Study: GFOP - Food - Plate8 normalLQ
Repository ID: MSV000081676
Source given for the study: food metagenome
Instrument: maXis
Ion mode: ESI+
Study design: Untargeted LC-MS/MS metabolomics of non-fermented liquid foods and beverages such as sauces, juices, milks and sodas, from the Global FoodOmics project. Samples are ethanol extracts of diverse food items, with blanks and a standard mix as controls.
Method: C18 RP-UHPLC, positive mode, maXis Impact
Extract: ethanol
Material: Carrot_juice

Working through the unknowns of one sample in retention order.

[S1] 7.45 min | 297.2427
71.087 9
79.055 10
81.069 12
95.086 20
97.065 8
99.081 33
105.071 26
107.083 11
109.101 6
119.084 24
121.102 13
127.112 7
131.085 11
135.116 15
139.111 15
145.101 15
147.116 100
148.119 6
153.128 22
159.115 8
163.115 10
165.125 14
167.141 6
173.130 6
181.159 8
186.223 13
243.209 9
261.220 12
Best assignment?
Neutral losses: 2 H2O to 261.220. Low-mass fragments fit 139.111 C9H15O+, 127.112 C8H15O+, 121.102 C9H13+, 109.101 C8H13+, 95.086 C7H11+, 79.055 C6H7+. No confident formula. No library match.

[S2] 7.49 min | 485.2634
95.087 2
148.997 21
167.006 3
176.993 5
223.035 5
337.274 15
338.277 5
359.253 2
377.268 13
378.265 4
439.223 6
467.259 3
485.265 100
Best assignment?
[M+Na]+ of C23H43O7P; a weak lead is CCCCCC=CCC=CCCCCCCCC(=O)OCC(O)COP(=O)(O)OCC or something close to it. Likely class: Glycerophospholipids.
Structure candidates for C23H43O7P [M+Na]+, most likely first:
0.56 CCCCCC=CCC=CCCCCCCCC(=O)OCC(O)COP(=O)(O)OCC
0.05 CCCCCC=CCC=CCCCCCCCC(=O)OC(CO)COP(=O)(O)OCC (in silico)
0.39 not listed
Peak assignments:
485.265 C23H43NaO7P+ precursor
439.223 C21H37NaO6P+ (loss of C2H6O)
377.268 C23H37O4+
337.274 C21H37O3+
223.035 C5H13NaO6P+
148.997 C2H7NaO4P+

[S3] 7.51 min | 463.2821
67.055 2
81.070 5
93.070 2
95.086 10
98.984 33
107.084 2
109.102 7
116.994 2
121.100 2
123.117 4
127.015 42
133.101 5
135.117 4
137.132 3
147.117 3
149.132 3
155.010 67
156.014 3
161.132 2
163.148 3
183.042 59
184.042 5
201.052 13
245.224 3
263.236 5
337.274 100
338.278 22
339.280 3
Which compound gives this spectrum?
[M+H]+ of C23H43O7P; a weak lead is CCCCCC=CCC=CCCCCCCCC(=O)OCC(O)COP(=O)(O)OCC or something close to it. Likely class: Glycerophospholipids.
Structure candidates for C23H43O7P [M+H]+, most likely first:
0.41 CCCCCC=CCC=CCCCCCCCC(=O)OCC(O)COP(=O)(O)OCC
0.05 CCCCCC=CCC=CCCCCCCCC(=O)OC(CO)COP(=O)(O)OCC (in silico)
0.54 not listed
Peak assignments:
337.274 C21H37O3+
263.236 C18H31O+
201.052 C5H14O6P+
183.042 C5H12O5P+
155.010 C3H8O5P+
135.117 C10H15+
133.101 C10H13+
127.015 C2H8O4P+
123.117 C9H15+
109.102 C8H13+
98.984 H4O4P+
95.086 C7H11+
81.070 C6H9+

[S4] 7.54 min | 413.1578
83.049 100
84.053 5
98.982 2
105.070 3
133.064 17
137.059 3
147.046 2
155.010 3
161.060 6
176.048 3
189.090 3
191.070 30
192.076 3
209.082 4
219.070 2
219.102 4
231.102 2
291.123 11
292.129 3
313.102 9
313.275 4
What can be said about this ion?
Tentatively CC=C(C)C(=O)OC(C)C(OC(=O)C(C)=CC)c1cc(OC)c2c(c1)OCO2 (C21H26O7, [M+Na]+). Likely class: Benzodioxoles.
Structure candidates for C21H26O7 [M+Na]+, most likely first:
0.50 CC=C(C)C(=O)OC(C)C(OC(=O)C(C)=CC)c1cc(OC)c2c(c1)OCO2
0.50 not listed
Peak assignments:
291.123 C16H19O5+
191.070 C11H11O3+
161.060 C10H9O2+
133.064 C9H9O+
83.049 C5H7O+

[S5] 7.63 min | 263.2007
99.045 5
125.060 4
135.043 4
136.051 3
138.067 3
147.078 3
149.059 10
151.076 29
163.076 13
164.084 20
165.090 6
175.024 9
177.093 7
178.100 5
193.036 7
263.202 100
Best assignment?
Low-mass fragments fit 151.076 C9H11O2+, 125.060 C7H9O2+, 99.045 C5H7O2+. No confident formula. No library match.

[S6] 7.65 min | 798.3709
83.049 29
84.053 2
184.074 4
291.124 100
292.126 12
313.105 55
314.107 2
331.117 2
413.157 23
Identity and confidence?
Ion C42H56NO14+, likely [2M+NH4]+ of C21H26O7; structure open. Another ion of the same compound would help confirm this.
Peak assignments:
413.157 C23H25O7+
291.124 C19H17NO2+•
83.049 C5H7O+

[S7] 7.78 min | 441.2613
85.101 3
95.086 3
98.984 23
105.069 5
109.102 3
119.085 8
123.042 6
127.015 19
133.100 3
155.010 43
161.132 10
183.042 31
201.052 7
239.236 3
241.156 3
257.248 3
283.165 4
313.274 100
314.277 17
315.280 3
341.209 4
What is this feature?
[M+H]+ of C20H41O8P; a weak lead is CCCCCCCCCCCCCC(=O)OCC(O)COP(=O)(O)OCC(C)O or something close to it.
Structure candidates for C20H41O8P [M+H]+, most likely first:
0.07 CCCCCCCCCCCCCCCC(=O)OC(COCO)COP(=O)(O)O
0.04 CCCCCCCCCCCCCC(=O)OCC(O)COP(=O)(O)OCC(C)O
0.89 not listed
Peak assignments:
313.274 C19H37O3+
201.052 C5H14O6P+
183.042 C5H12O5P+
161.132 C12H17+
155.010 C3H8O5P+
127.015 C2H8O4P+
119.085 C9H11+
105.069 C8H9+
98.984 H4O4P+

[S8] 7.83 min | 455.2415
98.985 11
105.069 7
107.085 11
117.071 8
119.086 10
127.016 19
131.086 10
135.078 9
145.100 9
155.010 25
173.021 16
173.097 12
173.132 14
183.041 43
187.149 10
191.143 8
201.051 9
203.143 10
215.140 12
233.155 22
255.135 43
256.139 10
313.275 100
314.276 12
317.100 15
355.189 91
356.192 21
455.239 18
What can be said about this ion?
Ion C25H36NaO6+, likely [M+Na]+ of C25H36O6; structure open. A better scan would help confirm this.
Peak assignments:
455.239 C25H36NaO6+ precursor
355.189 C22H27O4+
317.100 C15H18NaO6+
255.135 C15H20NaO2+
215.140 C13H20NaO+
203.143 C14H19O+
201.051 C10H10NaO3+
191.143 C13H19O+
183.041 C10H8NaO2+
173.132 C13H17+
173.021 C8H6NaO3+
145.100 C11H13+
135.078 C7H12NaO+
131.086 C10H11+
127.016 C7H4NaO+
119.086 C9H11+
107.085 C8H11+
105.069 C8H9+
